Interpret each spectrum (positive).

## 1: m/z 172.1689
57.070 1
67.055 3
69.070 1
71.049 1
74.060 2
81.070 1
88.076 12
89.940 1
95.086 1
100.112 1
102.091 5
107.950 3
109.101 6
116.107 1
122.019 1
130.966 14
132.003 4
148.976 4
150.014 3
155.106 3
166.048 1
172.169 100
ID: C10H22NO+; most likely C10H21NO as [M+H]+. No structure assigned. Elutes at 535 s.

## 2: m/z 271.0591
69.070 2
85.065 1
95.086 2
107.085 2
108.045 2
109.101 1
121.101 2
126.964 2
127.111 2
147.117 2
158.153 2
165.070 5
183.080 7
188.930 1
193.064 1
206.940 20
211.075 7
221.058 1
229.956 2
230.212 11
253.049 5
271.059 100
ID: Tentative composition C15H11O5+. Elutes at 535 s.

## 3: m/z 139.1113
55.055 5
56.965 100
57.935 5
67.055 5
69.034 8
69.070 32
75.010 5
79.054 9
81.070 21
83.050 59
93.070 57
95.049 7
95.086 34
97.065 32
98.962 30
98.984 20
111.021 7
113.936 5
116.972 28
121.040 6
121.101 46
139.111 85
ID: Ion formula C9H15O+; adduct and structure open. Possibly formed in the source. Elutes at 536 s.
Peaks:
  55.055: C4H7+ (C5H8O lost)
  67.055: C5H7+ (C4H8O lost)
  69.034: C4H5O+ (C5H10 lost)
  69.070: C5H9+ (C4H6O lost)
  79.054: C6H7+ (C3H8O lost)
  81.070: C6H9+ (C3H6O lost)
  83.050: C5H7O+ (C4H8 lost)
  93.070: C7H9+ (C2H6O lost)
  95.049: C6H7O+ (C3H8 lost)
  95.086: C7H11+ (C2H4O lost)
  97.065: C6H9O+ (C3H6 lost)
  121.101: C9H13+ (H2O lost)
  139.111: C9H15O+ precursor

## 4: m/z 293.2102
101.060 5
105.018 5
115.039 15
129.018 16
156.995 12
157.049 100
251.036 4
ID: Ion formula C18H29O3+; adduct and structure open. This scan alone may not settle the call. Much of the strong signal is not assigned to this ion. Elutes at 537 s.

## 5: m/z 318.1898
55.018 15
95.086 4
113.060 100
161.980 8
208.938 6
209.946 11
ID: Ranked ion formulas (unconfirmed): C15H28NO6+, score 0.52. If right, neutral C15H27NO6, [M+H]+. Under C15H28NO6+: assigned ions: 113.060 C6H9O2+, 95.086 C7H11+, 55.018 C3H3O+. Elutes at 539 s.

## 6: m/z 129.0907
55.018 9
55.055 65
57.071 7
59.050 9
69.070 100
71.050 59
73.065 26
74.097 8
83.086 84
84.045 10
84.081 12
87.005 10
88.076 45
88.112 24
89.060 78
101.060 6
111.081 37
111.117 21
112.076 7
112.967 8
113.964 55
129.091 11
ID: Losses from the precursor: H2O to 111.081, CH2O2 to 83.086, C2H4O2 to 69.070. By mass alone: 111.081 C7H11O+, 101.060 C5H9O2+, 89.060 C4H9O2+, 88.076 C4H10NO+, 84.081 C5H10N+, 84.045 C4H6NO+, 83.086 C6H11+, 73.065 C4H9O+, 71.050 C4H7O+, 69.070 C5H9+, 59.050 C3H7O+, 57.071 C4H9+, 55.055 C4H7+, 55.018 C3H3O+. Commonly read as 89.060 (polyethylene glycol unit), though other structures fit. Elutes at 541 s.

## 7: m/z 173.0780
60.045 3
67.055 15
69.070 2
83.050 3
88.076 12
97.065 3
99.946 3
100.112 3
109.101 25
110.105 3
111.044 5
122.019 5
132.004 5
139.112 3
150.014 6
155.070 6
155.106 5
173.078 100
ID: Tentative composition C6H14NaO4+. This scan alone may not settle the call. Elutes at 542 s.

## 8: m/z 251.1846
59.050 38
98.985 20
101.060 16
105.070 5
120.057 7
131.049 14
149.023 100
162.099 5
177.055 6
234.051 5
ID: By mass alone: 59.050 C3H7O+. Elutes at 542 s.

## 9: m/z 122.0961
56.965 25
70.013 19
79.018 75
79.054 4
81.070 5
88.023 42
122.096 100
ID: Ion formula C8H12N+; adduct and structure open. This scan alone may not settle the call. Much of the strong signal is not assigned to this ion. Elutes at 543 s.

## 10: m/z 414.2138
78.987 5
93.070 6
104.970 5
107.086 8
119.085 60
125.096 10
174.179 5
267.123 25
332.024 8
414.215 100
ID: Tentative composition C21H33KN3O3+. Another ion of the same compound would help confirm this. Elutes at 543 s.
Peaks:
  93.070: C7H9+
  107.086: C8H11+
  119.085: C9H11+
  125.096: C8H13O+
  414.215: C21H33KN3O3+ precursor

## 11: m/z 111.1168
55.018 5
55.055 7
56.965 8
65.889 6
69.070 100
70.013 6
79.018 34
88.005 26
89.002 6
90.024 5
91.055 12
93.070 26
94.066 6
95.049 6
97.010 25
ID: Ion formula C8H15+; adduct and structure open. Elutes at 543 s.

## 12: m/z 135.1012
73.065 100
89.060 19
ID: Likely 2-(2-Ethoxyethoxy)ethanol, CCOCCOCCO (C6H14O3, [M+H]+). Class: Organooxygen compounds. Elutes at 543 s.
Structure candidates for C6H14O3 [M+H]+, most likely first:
  2-(2-Ethoxyethoxy)ethanol, CCOCCOCCO, p=0.80
  something else, p=0.20
Peaks:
  73.065: C4H9O+ (piece *CCOCC)
  89.060: C4H9O2+ (C2H6O lost)

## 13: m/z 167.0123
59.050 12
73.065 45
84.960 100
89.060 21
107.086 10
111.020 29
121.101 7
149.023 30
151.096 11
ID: By mass alone: 59.050 C3H7O+. Elutes at 544 s.

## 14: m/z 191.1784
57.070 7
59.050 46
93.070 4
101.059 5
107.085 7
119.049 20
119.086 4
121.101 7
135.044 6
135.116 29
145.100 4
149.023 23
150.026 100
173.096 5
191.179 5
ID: Tentative composition C14H23+. This scan alone may not settle the call. Much of the strong signal is not assigned to this ion. Elutes at 544 s.

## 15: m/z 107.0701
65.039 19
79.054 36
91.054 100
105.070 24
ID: Ion formula C4H11O3+; adduct and structure open. This scan alone may not settle the call. Much of the strong signal is not assigned to this ion. Elutes at 544 s.

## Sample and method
Organisms in the study include: Bacteria, Fungi
Instrument: Q Exactive Plus
Preparation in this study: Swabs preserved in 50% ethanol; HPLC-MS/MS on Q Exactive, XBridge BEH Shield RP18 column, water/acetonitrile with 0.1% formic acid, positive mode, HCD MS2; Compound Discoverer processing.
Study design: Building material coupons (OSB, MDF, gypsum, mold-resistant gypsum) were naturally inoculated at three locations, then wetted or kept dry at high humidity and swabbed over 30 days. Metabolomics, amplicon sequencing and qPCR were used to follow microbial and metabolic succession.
Material: building material coupon swab
Setting: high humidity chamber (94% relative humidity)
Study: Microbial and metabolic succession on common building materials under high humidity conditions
